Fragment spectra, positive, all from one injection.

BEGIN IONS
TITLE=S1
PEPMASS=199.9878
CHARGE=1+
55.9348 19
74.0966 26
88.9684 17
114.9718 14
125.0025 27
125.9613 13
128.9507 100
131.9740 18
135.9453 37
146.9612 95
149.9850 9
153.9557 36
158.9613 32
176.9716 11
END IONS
Reads as inorganic or metal-containing ion. tR 3.3 min.

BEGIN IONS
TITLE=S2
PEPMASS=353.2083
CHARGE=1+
95.0853 12 C7H11+
110.0599 9 C6H8NO+
136.0755 8 C8H10NO+
138.0911 23 C8H12NO+
140.1069 15 C8H14NO+
164.0710 7 C9H10NO2+
170.1176 100 C9H16NO2+
184.0969 14 C9H14NO3+
196.0970 13 C10H14NO3+
197.1324 16 C15H17+
210.1132 8 C11H16NO3+
211.0961 7 C11H15O4+
335.1969 11 C18H27N2O4+
353.2058 27 C18H29N2O5+ (precursor)
END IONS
Tentative composition C18H29N2O5+. A better scan would help confirm this. tR 3.4 min.

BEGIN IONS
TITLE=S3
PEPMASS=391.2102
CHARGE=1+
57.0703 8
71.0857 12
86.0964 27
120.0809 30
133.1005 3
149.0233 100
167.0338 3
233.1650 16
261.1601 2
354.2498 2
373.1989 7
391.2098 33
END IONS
Small ions: 120.0809 C8H10N+, 86.0964 C5H12N+, 71.0857 C5H11+, 57.0703 C4H9+. tR 3.5 min.

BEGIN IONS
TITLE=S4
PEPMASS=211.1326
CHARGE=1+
67.0546 24 C5H7+
81.0699 59 C6H9+
83.0855 23 C6H11+
91.0541 27 C7H7+
105.0334 48 C7H5O+
105.0699 37 C8H9+
119.0854 36 C9H11+
121.1011 23 C9H13+
123.1167 29 C9H15+
147.1168 100 C11H15+
149.0597 72 C9H9O2+
157.1012 25 C12H13+
165.1272 25 C11H17O+
175.1114 28 C12H15O+
END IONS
A weak lead: FA 12:2;O2, C12H20O4, [M+H-H2O]+. tR 3.4 min.

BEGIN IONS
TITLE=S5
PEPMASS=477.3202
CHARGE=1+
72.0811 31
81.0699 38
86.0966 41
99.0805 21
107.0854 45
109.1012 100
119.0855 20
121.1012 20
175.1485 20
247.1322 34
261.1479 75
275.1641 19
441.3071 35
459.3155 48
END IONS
Small ions: 121.1012 C9H13+, 119.0855 C9H11+, 109.1012 C8H13+, 107.0854 C8H11+, 99.0805 C6H11O+, 86.0966 C5H12N+, 81.0699 C6H9+, 72.0811 C4H10N+. tR 3.4 min.

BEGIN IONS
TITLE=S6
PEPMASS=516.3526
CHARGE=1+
113.0961 7 C7H13O+
157.1009 5 C12H13+
223.1481 5 C17H19+
251.1792 13 C19H23+
269.1896 5 C19H25O+
363.2691 15
381.2813 12
399.2898 4 C26H39O3+
409.2737 71
410.2767 10
427.2843 100 C27H39O4+
428.2878 13
445.2952 36 C27H41O5+
446.2986 7
END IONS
C27H50NO8+; most likely C27H46O8 as [M+NH4]+. No structure assigned. Class: Steroids and steroid derivatives. tR 3.5 min.

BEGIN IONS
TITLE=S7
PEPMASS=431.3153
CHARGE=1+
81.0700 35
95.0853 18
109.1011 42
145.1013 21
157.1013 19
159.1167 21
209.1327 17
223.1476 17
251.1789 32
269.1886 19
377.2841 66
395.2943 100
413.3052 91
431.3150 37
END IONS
Neutral losses: H2O to 413.3052, 2 H2O to 395.2943, 3 H2O to 377.2841. Small ions: 159.1167 C12H15+, 157.1013 C12H13+, 145.1013 C11H13+, 109.1011 C8H13+, 95.0853 C7H11+, 81.0700 C6H9+. tR 3.4 min.

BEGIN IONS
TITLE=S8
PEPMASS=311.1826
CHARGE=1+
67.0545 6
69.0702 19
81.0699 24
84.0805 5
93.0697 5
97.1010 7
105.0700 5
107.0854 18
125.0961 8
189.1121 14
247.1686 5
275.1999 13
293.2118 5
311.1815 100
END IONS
Small ions: 125.0961 C8H13O+, 107.0854 C8H11+, 105.0700 C8H9+, 97.1010 C7H13+, 93.0697 C7H9+, 84.0805 C5H10N+, 81.0699 C6H9+, 69.0702 C5H9+, 67.0545 C5H7+. tR 3.4 min.

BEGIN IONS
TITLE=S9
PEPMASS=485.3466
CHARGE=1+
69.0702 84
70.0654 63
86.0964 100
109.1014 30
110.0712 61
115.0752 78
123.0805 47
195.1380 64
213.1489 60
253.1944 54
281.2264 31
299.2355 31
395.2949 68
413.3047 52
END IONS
Small ions: 123.0805 C8H11O+, 115.0752 C6H11O2+, 110.0712 C5H8N3+, 109.1014 C8H13+, 86.0964 C5H12N+, 70.0654 C4H8N+, 69.0702 C5H9+. tR 3.4 min.

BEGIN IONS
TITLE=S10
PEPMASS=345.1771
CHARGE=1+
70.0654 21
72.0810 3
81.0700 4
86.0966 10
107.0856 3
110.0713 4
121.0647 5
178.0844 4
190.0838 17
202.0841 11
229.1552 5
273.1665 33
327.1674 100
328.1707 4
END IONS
Neutral losses: H2O to 327.1674. Small ions: 121.0647 C8H9O+, 86.0966 C5H12N+, 70.0654 C4H8N+. tR 3.4 min.

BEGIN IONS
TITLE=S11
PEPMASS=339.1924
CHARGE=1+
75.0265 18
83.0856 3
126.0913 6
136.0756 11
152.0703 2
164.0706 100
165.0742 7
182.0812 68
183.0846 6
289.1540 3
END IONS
Tentative composition C20H28NaO3+. This ion alone may not settle the call. Some main peaks are unassigned, so the spectrum may be mixed. tR 3.3 min.

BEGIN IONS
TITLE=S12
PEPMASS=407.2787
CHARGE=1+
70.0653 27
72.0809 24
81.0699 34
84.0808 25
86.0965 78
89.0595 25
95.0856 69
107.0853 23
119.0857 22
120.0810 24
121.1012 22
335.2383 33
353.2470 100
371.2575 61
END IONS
Neutral losses: 2 H2O to 371.2575, 3 H2O to 353.2470. Small ions: 121.1012 C9H13+, 120.0810 C8H10N+, 119.0857 C9H11+, 107.0853 C8H11+, 95.0856 C7H11+, 89.0595 C4H9O2+, 86.0965 C5H12N+, 84.0808 C5H10N+, 81.0699 C6H9+, 72.0809 C4H10N+, 70.0653 C4H8N+. tR 3.4 min.

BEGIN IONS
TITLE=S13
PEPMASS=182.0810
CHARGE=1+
72.9373 6
90.9477 5
113.9637 53
131.9742 36
136.0757 88 C8H10NO+
137.0790 2
140.0700 2
141.9584 9
159.9692 13
164.0706 100 C9H10NO2+
165.0738 4
END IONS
C9H12NO3+; most likely C9H11NO3 as [M+H]+. No structure assigned. tR 3.4 min.

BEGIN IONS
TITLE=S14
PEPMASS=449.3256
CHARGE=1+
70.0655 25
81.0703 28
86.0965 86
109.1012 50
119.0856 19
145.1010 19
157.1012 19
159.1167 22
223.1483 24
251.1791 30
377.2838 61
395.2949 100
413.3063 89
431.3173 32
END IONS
Neutral losses: 3 H2O to 395.2949. Small ions: 159.1167 C12H15+, 157.1012 C12H13+, 145.1010 C11H13+, 119.0856 C9H11+, 109.1012 C8H13+, 86.0965 C5H12N+, 81.0703 C6H9+, 70.0655 C4H8N+. tR 3.4 min.

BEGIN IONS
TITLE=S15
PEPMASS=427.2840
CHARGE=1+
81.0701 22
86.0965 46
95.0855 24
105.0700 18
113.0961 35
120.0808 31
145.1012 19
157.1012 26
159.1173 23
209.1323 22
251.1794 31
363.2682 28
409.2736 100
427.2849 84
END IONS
Neutral losses: H2O to 409.2736, CH2O2 + H2O to 363.2682. Small ions: 159.1173 C12H15+, 157.1012 C12H13+, 145.1012 C11H13+, 120.0808 C8H10N+, 113.0961 C7H13O+, 105.0700 C8H9+, 95.0855 C7H11+, 86.0965 C5H12N+, 81.0701 C6H9+. tR 3.5 min.

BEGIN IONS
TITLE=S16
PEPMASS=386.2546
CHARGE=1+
70.0654 25
84.0810 10
86.0964 12
107.0491 38 C7H7O+
109.1011 22 C8H13+
147.0805 72 C10H11O+
159.0808 10 C11H11O+
180.1021 12 C10H14NO2+
229.1584 61
269.1891 19 C19H25O+
275.1634 100 C17H23O3+
276.1688 12
292.1621 10
315.1945 50 C20H27O3+
END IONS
Tentative composition C20H36NO6+. This ion alone may not settle the call. tR 3.5 min.

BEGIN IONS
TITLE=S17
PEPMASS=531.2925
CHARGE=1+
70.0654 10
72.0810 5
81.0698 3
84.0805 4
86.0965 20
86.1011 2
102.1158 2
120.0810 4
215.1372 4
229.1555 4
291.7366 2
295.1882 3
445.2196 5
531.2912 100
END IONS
Small ions: 120.0810 C8H10N+, 86.0965 C5H12N+, 84.0805 C5H10N+, 81.0698 C6H9+, 72.0810 C4H10N+, 70.0654 C4H8N+. tR 3.3 min.

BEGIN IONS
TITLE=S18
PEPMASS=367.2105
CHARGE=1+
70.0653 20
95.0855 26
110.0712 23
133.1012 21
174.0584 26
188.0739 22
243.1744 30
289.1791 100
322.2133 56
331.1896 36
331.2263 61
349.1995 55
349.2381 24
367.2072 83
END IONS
Neutral losses: H2O to 349.1995, 2 H2O to 331.1896. Small ions: 133.1012 C10H13+, 110.0712 C5H8N3+, 95.0855 C7H11+, 70.0653 C4H8N+. tR 3.4 min.

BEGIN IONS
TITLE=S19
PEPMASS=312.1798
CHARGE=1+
81.0701 5 C6H9+
83.0856 5 C6H11+
86.0965 7
126.0915 6
189.1276 5 C13H17O+
199.1120 16 C14H15O+
213.1278 19 C15H17O+
229.1231 5 C15H17O2+
241.1218 12 C16H17O2+
247.1326 13 C15H19O3+
249.0908 20
259.1324 100 C16H19O3+
277.1429 57 C16H21O4+
312.1840 7 C16H26NO5+ (precursor)
END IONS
Tentative composition C16H26NO5+. tR 3.3 min.

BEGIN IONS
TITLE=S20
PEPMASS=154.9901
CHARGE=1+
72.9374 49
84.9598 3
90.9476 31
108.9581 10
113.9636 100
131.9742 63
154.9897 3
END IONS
Reads as inorganic or metal-containing ion. tR 3.3 min.

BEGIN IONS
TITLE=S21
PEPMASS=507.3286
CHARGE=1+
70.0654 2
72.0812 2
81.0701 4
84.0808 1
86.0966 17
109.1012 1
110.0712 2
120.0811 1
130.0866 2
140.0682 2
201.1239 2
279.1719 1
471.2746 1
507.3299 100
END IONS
Small ions: 130.0866 C6H12NO2+, 120.0811 C8H10N+, 110.0712 C5H8N3+, 109.1012 C8H13+, 86.0966 C5H12N+, 84.0808 C5H10N+, 81.0701 C6H9+, 72.0812 C4H10N+, 70.0654 C4H8N+. tR 3.4 min.

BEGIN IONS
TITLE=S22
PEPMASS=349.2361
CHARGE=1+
72.0810 20
81.0700 23 C6H9+
95.0853 29 C7H11+
105.0698 21 C8H9+
107.0854 24 C8H11+
145.1009 19 C11H13+
147.1167 39 C11H15+
225.1636 31
243.1739 51 C17H23O+
289.1793 100 C18H25O3+
313.2149 25
331.1886 20
331.2309 43
349.2389 51 C21H33O4+ (precursor)
END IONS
C21H33O4+; most likely C21H32O4 as [M+H]+. No structure assigned. tR 3.3 min.
Possible structures for C21H32O4 [M+H]+ (probability): Alfadolone, CC12CC(=O)C3C(CCC4CC(O)CCC43C)C1CCC2C(=O)CO: 0.50; CC(=O)C1(O)CCC2C3CCC4CC(O)CCC4(C)C3C(=O)CC21C: 0.10; CC(=O)C1CCC2C3CCC4CC(O)C(O)CC4(C)C3C(=O)CC12C: 0.08; CC(=O)C1(O)CCC2C3CC(=O)C4CC(O)CCC4(C)C3CCC21C: 0.05; CC1(O)OC2OC3CC24C(CCC14)C1CCC2CC(O)CCC2(C)C31: 0.04; not listed: 0.23

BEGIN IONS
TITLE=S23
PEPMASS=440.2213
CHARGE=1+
70.0655 6 C4H8N+
72.0810 7 C4H10N+
81.0701 5 C6H9+
84.0806 5 C5H10N+
86.0966 9 C5H12N+
107.0851 4
119.0860 4 C9H11+
120.0805 16 C8H10N+
126.0914 8 C7H12NO+
180.1019 100 C10H14NO2+
181.1039 4
216.8988 4
231.8820 4
333.2224 4
END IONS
Tentative composition C21H34N3O5S+. tR 3.4 min.

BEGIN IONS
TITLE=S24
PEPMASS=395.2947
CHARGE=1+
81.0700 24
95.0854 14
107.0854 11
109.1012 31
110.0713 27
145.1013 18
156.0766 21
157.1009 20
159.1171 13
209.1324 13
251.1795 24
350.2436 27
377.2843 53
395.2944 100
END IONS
Neutral losses: H2O to 377.2843. Small ions: 159.1171 C12H15+, 157.1009 C12H13+, 156.0766 C6H10N3O2+, 145.1013 C11H13+, 110.0713 C5H8N3+, 109.1012 C8H13+, 107.0854 C8H11+, 95.0854 C7H11+, 81.0700 C6H9+. tR 3.4 min.

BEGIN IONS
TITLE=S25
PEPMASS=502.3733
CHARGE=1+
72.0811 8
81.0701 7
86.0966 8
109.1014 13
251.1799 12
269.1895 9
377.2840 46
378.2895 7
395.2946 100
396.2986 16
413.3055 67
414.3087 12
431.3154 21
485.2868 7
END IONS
C27H52NO7+; most likely C27H48O7 as [M+NH4]+. No structure assigned. tR 3.4 min.

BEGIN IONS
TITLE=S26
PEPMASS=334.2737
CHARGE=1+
58.0656 5 C3H8N+
91.0543 20 C7H7+
130.0651 100 C9H8N+
131.0686 6
144.0808 26 C10H10N+
188.0704 11
205.0972 6
210.1124 20
217.0980 7
242.2120 10 C14H28NO2+
244.0968 11
255.1117 4
256.1160 6
334.2740 43 C21H36NO2+ (precursor)
END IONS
C21H36NO2+; most likely C21H36NO2 as [M]+. No structure assigned. tR 3.5 min.
Possible structures for C21H36NO2 [M]+ (probability): C[N+](C)(CCCCCCCCCCCC(=O)O)Cc1ccccc1 (in silico): 0.20; not listed: 0.80

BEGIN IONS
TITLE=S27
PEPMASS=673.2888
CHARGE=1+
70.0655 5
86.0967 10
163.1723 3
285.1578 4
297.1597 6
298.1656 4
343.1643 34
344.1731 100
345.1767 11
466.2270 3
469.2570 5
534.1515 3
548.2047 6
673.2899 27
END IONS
Small ions: 86.0967 C5H12N+, 70.0655 C4H8N+. tR 3.4 min.

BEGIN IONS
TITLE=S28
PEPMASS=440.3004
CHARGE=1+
70.0653 16
86.0966 42
100.0756 25
120.0808 99
134.0958 19
143.1180 24
162.0914 100 C10H12NO+
180.1023 62 C10H14NO2+
279.1705 21
321.1812 45
333.2214 22
351.2307 34 C24H31O2+
368.2580 20 C24H34NO2+
369.2431 23 C24H33O3+
END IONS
Tentative composition C24H42NO6+. This spectrum alone may not be enough to confirm it. tR 3.4 min.

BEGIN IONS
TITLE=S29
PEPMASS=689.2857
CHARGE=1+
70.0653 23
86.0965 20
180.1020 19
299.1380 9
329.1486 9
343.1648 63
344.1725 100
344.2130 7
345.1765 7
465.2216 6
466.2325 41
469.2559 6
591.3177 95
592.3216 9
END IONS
Small ions: 86.0965 C5H12N+, 70.0653 C4H8N+. tR 3.4 min.

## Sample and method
Sample origin: Rattus norvegicus
MS platform: maXis
Method: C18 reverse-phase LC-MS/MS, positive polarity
Material: feces
Study: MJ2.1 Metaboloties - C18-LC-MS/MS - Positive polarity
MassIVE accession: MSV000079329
